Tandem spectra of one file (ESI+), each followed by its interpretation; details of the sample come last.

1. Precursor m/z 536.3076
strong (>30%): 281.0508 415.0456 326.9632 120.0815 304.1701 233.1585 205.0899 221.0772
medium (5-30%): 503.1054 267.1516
Small ions: 120.0815 C8H10N+. Often a marker: 120.0815 (phenylalanine immonium); isomers are possible. Elutes at 11.4 min.

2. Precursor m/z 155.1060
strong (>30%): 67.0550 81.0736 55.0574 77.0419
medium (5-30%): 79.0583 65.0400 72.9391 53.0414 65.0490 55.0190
Small ions: 67.0550 C5H7+, 55.0190 C3H3O+. Elutes at 11.4 min.

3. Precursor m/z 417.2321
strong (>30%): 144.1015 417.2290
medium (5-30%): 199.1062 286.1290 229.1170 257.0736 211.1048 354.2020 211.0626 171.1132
No annotation. Elutes at 11.4 min.

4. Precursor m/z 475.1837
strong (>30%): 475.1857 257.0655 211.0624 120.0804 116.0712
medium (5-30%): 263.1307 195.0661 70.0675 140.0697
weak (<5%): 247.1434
Small ions: 120.0804 C8H10N+, 116.0712 C5H10NO2+. Often a marker: 120.0804 (phenylalanine immonium); isomers are possible. Elutes at 11.4 min.

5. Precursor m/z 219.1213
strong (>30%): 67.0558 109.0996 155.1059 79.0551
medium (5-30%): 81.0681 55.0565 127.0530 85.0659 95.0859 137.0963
Ion formula probably C10H19O5+. Another ion of the same compound would help confirm this. Much of the strong signal is not assigned to this ion. Elutes at 11.4 min.

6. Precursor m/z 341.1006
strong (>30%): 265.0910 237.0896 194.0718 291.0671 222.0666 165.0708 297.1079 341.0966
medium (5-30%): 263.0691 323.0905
C19H17O6+; most likely C19H16O6 as [M+H]+. No structure assigned. Estimated probability 0.81. Elutes at 11.4 min.
Fragment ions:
165.0708 C13H9+
194.0718 C14H10O+•
222.0666 C15H10O2+•
237.0896 C16H13O2+
263.0691 C17H11O3+ (loss of C2H6O3)
291.0671 C18H11O4+ (loss of CH6O2)
323.0905 C19H15O5+ (loss of H2O)

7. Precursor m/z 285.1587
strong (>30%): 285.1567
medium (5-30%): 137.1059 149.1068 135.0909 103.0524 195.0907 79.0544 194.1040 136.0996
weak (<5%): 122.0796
Small ions: 149.1068 C9H13N2+, 79.0544 C6H7+. Elutes at 11.4 min.

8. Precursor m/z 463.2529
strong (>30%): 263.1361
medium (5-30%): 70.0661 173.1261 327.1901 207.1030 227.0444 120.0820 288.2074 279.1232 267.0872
Small ions: 120.0820 C8H10N+, 70.0661 C4H8N+. Often a marker: 70.0661 (proline immonium); isomers are possible. Elutes at 11.4 min.

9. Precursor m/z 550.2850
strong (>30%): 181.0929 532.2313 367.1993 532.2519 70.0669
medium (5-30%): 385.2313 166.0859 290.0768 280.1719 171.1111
Ion formula probably C26H40N5O8+. A better scan would help confirm this. Estimated probability 0.76. Elutes at 11.4 min.
Ranked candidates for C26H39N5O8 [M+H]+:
CC(C)C(NC(=O)C(NC(=O)C1CCCN1)C(C)O)C(=O)NC(CO)C(=O)NC(Cc1ccccc1)C(=O)O (in silico): 0.07
CC(C)CC(NC(=O)C(N)CO)C(=O)NC(CO)C(=O)N1CCCC1C(=O)NC(Cc1ccccc1)C(=O)O: 0.07
CC(C)(C)OC(=O)CC(NC(=O)C(N)CCCCNC(=O)CC(=O)O)C(=O)NC(Cc1ccccc1)C(N)=O: 0.03
none of these: 0.83
Fragment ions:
166.0859 C9H12NO2+
181.0929 C4H13N4O4+
290.0768 C13H12N3O5+
532.2519 C26H36N4O8+•

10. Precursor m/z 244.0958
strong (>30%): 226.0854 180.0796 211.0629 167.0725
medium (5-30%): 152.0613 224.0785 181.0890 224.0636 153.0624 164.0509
Losses from the precursor: H2O to 226.0854, CH2O2 + H2O to 180.0796. Elutes at 11.4 min.

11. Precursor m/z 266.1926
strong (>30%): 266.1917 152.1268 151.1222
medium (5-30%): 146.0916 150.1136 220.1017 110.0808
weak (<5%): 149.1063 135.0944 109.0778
Ion formula probably C15H25N2O2+. What was isolated is the M+1 isotope of that ion. Elutes at 11.4 min.

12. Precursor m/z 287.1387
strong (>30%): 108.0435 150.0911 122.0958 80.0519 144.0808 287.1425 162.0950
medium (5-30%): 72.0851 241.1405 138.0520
Small ions: 144.0808 C10H10N+. Formula candidates: C16H19N2O3+ (37% of fragment height). Elutes at 11.4 min.

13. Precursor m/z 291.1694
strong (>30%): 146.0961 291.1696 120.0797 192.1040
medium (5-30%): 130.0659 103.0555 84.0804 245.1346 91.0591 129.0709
C16H23N2O3+; most likely C16H22N2O3 as [M+H]+. No structure assigned. Estimated probability 0.83. Elutes at 11.4 min.
Fragment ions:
84.0804 C5H10N+
120.0797 C8H10N+
129.0709 C10H9+
130.0659 C9H8N+
146.0961 C10H12N+
291.1696 C16H23N2O3+ (precursor)

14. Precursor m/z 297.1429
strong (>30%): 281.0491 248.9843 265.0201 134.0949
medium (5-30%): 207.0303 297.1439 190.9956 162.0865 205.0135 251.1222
Likely siloxane background ion. Estimated probability 0.95. Elutes at 11.4 min.

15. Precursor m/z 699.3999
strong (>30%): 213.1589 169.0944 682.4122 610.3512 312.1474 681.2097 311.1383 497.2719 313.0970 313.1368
No confident match or formula. Elutes at 11.5 min.

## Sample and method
Source given for the study: vinegar
Mass spectrometer: Agilent 5977B,  TripleTOF5600
Material: commercial vinegar
Title: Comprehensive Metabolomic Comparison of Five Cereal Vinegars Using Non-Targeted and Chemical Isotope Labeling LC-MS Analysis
